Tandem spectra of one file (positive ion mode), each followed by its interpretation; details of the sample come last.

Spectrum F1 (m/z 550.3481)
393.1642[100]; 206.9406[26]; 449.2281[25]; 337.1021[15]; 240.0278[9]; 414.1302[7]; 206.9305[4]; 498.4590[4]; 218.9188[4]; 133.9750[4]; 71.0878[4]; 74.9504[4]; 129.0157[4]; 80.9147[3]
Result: Candidate ion formulas, none certain: C25H54NNaO8P+ (63% of fragment height). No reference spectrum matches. RT = 22.8 min

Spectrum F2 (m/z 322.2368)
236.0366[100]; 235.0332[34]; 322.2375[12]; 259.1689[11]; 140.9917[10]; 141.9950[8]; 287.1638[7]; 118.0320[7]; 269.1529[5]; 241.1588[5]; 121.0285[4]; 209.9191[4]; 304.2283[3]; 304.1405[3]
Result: Best ion formula, uncertain: C19H32NO3+. Much of the strong signal is not assigned to this ion. RT = 18.4 min

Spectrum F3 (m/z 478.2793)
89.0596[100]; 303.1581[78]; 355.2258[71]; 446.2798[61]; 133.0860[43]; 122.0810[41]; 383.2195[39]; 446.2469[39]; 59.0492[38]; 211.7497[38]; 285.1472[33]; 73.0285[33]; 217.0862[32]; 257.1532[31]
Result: Best ion formula, uncertain: C26H40NO7+. This ion alone may not settle the call. Confidence 0.54. RT = 16.5 min.
Fragment ions: 59.0492 C3H7O+; 73.0285 C3H5O2+; 217.0862 C13H13O3+; 257.1532 C17H21O2+; 285.1472 C18H21O3+; 303.1581 C18H23O4+; 355.2258 C23H31O3+; 383.2195 C24H31O4+ (C2H9NO3 lost)

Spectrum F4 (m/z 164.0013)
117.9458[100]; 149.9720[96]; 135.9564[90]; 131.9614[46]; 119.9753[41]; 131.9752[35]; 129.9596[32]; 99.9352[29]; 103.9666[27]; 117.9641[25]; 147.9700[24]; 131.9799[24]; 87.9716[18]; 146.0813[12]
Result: Losses from the precursor: CH4O to 131.9752. No confident formula. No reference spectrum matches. RT = 24.8 min

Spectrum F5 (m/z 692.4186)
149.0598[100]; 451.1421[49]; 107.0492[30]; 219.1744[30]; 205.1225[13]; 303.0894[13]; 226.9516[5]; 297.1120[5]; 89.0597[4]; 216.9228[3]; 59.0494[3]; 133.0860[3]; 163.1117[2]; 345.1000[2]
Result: Candidate ion formulas, none certain: C32H63NNaO13+ (93% of fragment height). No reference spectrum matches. RT = 20.4 min

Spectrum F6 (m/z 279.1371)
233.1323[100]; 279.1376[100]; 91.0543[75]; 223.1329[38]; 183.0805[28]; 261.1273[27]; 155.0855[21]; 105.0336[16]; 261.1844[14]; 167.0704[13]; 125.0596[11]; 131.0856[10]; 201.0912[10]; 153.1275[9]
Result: Best ion formula, uncertain: C19H19O2+. Confidence 0.87. RT = 17.6 min.
Fragment ions: 91.0543 C7H7+; 105.0336 C7H5O+; 125.0596 C7H9O2+; 131.0856 C10H11+; 155.0855 C12H11+; 183.0805 C13H11O+ (C6H8O lost); 201.0912 C13H13O2+ (C6H6 lost); 233.1323 C18H17+ (CH2O2 lost); 261.1273 C19H17O+ (H2O lost); 279.1376 precursor

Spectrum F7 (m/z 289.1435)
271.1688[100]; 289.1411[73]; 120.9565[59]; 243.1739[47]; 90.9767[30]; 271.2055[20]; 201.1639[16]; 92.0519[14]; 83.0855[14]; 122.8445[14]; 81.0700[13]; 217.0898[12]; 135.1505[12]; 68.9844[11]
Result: Fragments with one fitting formula: 83.0855 C6H11+, 81.0700 C6H9+. No confident formula. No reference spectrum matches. RT = 25.1 min

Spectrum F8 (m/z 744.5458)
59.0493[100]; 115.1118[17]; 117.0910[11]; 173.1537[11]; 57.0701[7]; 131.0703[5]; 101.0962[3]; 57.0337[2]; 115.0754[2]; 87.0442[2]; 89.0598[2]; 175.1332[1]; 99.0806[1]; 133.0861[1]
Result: Best ion formula, uncertain: C37H78NO13+. Confidence 0.51. RT = 20.3 min.
Fragment ions: 57.0701 C4H9+; 59.0493 C3H7O+; 115.1118 C7H15O+; 117.0910 C6H13O2+; 131.0703 C6H11O3+; 173.1537 C10H21O2+

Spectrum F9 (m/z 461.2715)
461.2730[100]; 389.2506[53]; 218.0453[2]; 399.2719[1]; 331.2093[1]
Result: Ion C21H42NaO9+, likely [M+Na]+ of C21H42O9; structure open. This scan alone may not settle the call. Confidence 0.77. RT = 17.0 min.
Fragment ions: 389.2506 C18H38NaO7+ (C3H4O2 lost); 461.2730 precursor
Ranked candidates for C21H42O9 [M+Na]+: CCCCCCOCCOCCOCCOCCOCCOCCOCCC(=O)O 0.32; none of these 0.68

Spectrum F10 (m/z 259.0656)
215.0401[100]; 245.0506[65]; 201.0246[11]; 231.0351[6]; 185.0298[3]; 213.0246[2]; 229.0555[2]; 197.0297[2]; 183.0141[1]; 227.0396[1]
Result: Candidate ion formulas, none certain: C8H19O5S2+ (100% of fragment height). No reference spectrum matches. RT = 23.8 min

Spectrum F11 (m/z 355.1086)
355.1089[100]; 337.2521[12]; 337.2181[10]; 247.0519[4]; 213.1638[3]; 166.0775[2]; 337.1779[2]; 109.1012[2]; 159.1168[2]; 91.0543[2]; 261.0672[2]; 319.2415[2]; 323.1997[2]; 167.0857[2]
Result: Fragments with one fitting formula: 159.1168 C12H15+, 109.1012 C8H13+, 91.0543 C7H7+. No confident formula. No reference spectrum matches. RT = 19.5 min

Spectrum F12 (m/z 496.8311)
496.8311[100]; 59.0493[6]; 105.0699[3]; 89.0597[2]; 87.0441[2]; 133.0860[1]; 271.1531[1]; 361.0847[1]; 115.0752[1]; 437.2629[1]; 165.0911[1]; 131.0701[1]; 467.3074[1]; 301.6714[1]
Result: Fragments with one fitting formula: 105.0699 C8H9+, 89.0597 C4H9O2+, 87.0441 C4H7O2+, 59.0493 C3H7O+. No confident formula. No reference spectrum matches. RT = 19.9 min

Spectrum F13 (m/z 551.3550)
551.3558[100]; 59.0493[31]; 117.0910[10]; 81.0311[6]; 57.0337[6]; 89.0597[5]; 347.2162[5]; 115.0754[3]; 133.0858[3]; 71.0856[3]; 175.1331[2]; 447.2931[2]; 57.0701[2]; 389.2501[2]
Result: Ion C29H52NaO8+, likely [M+Na]+ of C29H52O8; structure open. This ion alone may not settle the call. Confidence 0.89. RT = 20.3 min.
Fragment ions: 57.0337 C3H5O+; 57.0701 C4H9+; 59.0493 C3H7O+; 71.0856 C5H11+; 81.0311 C3H6NaO+; 115.0754 C6H11O2+; 117.0910 C6H13O2+; 175.1331 C9H19O3+; 389.2501 C18H38NaO7+; 551.3558 precursor

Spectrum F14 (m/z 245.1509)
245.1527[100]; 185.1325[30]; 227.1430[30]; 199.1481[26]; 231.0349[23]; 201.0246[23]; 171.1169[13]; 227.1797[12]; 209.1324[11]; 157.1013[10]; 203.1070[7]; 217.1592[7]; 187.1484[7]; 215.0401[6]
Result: The ion is C14H22NaO2+. This ion alone may not settle the call. RT = 18.7 min

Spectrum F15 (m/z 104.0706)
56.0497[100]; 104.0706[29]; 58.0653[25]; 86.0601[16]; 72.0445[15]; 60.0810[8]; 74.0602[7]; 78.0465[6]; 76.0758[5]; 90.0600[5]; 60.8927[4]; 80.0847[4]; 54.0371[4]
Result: Ion C4H10NO2+, likely [M+H]+ of C4H9NO2; structure open. Confidence 0.86. RT = 17.5 min.
Fragment ions: 56.0497 C3H6N+ (CH4O2 lost); 58.0653 C3H8N+ (CH2O2 lost); 60.0810 C3H10N+ (CO2 lost); 72.0445 C3H6NO+ (CH4O lost); 74.0602 C3H8NO+ (CH2O lost); 76.0758 C3H10NO+ (CO lost); 86.0601 C4H8NO+ (H2O lost); 104.0706 precursor

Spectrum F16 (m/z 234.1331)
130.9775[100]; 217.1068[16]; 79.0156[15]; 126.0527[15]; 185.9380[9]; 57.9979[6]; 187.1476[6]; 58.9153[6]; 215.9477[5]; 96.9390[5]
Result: Best ion formula, uncertain: C10H20NO5+. This ion alone may not settle the call. RT = 25.5 min

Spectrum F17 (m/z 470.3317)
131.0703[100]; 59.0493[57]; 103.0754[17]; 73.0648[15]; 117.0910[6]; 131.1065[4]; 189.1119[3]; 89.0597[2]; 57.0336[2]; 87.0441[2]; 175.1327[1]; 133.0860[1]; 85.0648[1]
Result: Fragments with one fitting formula: 59.0493 C3H7O+. Candidate ion formulas, none certain: C22H48NO9+ (100% of fragment height); C26H48NO4S+ (100% of fragment height). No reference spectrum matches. RT = 17.6 min

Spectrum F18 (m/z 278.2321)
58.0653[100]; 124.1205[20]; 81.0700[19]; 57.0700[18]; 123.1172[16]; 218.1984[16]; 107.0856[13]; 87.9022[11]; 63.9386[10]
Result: Fragments with one fitting formula: 58.0653 C3H8N+, 57.0700 C4H9+. Candidate ion formulas, none certain: C14H32NO4+ (64% of fragment height). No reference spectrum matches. RT = 19.6 min

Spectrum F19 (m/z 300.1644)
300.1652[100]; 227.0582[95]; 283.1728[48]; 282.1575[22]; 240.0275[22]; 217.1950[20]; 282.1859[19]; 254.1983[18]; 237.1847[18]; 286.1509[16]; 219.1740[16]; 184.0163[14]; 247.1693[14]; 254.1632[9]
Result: No confident formula. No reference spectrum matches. RT = 18.8 min

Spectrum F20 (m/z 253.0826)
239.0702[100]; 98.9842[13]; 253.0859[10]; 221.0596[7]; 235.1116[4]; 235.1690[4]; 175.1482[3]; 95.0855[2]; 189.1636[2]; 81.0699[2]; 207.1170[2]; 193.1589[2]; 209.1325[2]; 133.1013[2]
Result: The ion is C14H14NaO3+. This ion alone may not settle the call. RT = 17.3 min

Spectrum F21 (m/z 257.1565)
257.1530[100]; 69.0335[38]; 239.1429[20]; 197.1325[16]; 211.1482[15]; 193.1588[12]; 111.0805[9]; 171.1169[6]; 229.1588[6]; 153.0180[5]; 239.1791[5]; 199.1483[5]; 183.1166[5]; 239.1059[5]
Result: No confident formula. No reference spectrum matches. RT = 17.4 min

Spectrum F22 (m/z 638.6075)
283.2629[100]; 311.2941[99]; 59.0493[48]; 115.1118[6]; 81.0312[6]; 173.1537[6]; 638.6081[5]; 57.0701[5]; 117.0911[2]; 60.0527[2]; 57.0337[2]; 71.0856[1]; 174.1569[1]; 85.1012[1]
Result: Best ion formula, uncertain: C40H80NO4+. Confidence 0.85. RT = 22.1 min.
Fragment ions: 57.0701 C4H9+; 59.0493 C3H7O+; 115.1118 C7H15O+; 173.1537 C10H21O2+; 283.2629 C18H35O2+; 311.2941 C20H39O2+; 638.6081 precursor

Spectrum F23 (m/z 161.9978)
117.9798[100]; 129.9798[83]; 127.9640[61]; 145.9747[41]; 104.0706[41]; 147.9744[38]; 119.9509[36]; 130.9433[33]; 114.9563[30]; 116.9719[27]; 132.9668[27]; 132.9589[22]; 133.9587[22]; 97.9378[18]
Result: Losses from the precursor: C3H6 to 119.9509. No confident formula. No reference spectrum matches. RT = 25.1 min

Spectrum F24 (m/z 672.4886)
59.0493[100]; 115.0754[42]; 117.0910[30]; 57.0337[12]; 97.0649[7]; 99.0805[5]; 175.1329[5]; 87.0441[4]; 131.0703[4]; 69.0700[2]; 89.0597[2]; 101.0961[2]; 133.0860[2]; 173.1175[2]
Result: Ion C33H70NO12+, likely [M+NH4]+ of C33H66O12; structure open. Confidence 0.79. RT = 18.6 min.
Fragment ions: 57.0337 C3H5O+; 59.0493 C3H7O+; 97.0649 C6H9O+; 99.0805 C6H11O+; 115.0754 C6H11O2+; 117.0910 C6H13O2+; 175.1329 C9H19O3+
Ranked candidates: CC(O)COC(C)COC(C)COC(C)COC(C)COC(C)COC(C)COC(C)COC(C)COC(C)COCC1CO1 as [M+NH4]+ (in silico) 0.11; CC(O)COC(C)COC(C)COCCN(CCOCC(C)OCC(C)OCC(C)O)CCOC(C)COC(C)COC(C)CO as [M+H]+ 0.04; none of these 0.85

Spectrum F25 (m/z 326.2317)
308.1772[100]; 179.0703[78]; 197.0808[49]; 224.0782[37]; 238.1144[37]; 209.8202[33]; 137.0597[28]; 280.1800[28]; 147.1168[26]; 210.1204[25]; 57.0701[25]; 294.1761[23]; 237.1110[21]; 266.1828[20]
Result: The ion is C18H32NO4+. RT = 18.5 min

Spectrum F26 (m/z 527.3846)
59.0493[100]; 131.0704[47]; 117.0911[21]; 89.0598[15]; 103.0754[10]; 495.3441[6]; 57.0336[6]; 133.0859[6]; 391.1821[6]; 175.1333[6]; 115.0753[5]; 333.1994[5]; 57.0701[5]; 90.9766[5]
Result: Fragments with one fitting formula: 89.0598 C4H9O2+, 59.0493 C3H7O+, 57.0336 C3H5O+. Candidate ion formulas, none certain: C32H51N2O4+ (76% of fragment height). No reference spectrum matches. RT = 20.1 min

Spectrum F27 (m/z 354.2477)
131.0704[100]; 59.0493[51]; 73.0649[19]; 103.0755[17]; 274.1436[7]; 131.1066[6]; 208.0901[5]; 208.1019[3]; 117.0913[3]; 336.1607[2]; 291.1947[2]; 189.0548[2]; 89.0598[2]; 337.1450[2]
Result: Best ion formula, uncertain: C16H36NO7+. The call may need more than this one scan. Confidence 0.59. RT = 16.1 min.
Fragment ions: 59.0493 C3H7O+; 73.0649 C4H9O+; 103.0755 C5H11O2+; 131.0704 C6H11O3+; 131.1066 C7H15O2+

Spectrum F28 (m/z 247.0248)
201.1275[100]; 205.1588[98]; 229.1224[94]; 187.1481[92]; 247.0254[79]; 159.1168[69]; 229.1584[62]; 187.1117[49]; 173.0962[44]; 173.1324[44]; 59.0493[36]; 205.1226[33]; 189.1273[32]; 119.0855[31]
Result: No confident formula. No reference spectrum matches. RT = 16.1 min

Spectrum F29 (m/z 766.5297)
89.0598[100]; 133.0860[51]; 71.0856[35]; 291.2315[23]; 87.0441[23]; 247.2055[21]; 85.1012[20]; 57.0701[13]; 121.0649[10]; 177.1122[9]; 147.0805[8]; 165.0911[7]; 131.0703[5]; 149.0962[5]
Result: [M+NH4]+ of C39H72O13; a weak lead is CCCCCCCCCc1ccc(OCCOCCOCCOCCOCCOCCOCCOCCOCCOCCOCCOCCO)cc1 or something close to it. Likely class: Phenol ethers. Confidence 0.53. RT = 20.2 min.
Fragment ions: 57.0701 C4H9+; 71.0856 C5H11+; 85.1012 C6H13+; 87.0441 C4H7O2+; 89.0598 C4H9O2+; 121.0649 C8H9O+; 131.0703 C6H11O3+; 133.0860 C6H13O3+; 147.0805 C10H11O+; 149.0962 C10H13O+; 165.0911 C10H13O2+; 177.1122 C8H17O4+; 247.2055 C17H27O+; 291.2315 C19H31O2+
Ranked candidates for C39H72O13 [M+NH4]+: CCCCCCCCCc1ccc(OCCOCCOCCOCCOCCOCCOCCOCCOCCOCCOCCOCCO)cc1 0.34; CCCCCCC(C)(C)c1ccc(OCCOCCOCCOCCOCCOCCOCCOCCOCCOCCOCCOCCO)cc1 0.10; CCC(C)CCC(CC)c1ccc(OCCOCCOCCOCCOCCOCCOCCOCCOCCOCCOCCOCCO)cc1 0.06; CCCCC(CCCC)c1ccc(OCCOCCOCCOCCOCCOCCOCCOCCOCCOCCOCCOCCO)cc1 0.03; none of these 0.47

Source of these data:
Acquired on: Q Exactive HF
Method: LC-HRMS Q Exactive HF, positive mode
Extract: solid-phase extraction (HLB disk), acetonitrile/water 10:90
Setting: river, Luxembourg monitoring
Material: river surface water
Title: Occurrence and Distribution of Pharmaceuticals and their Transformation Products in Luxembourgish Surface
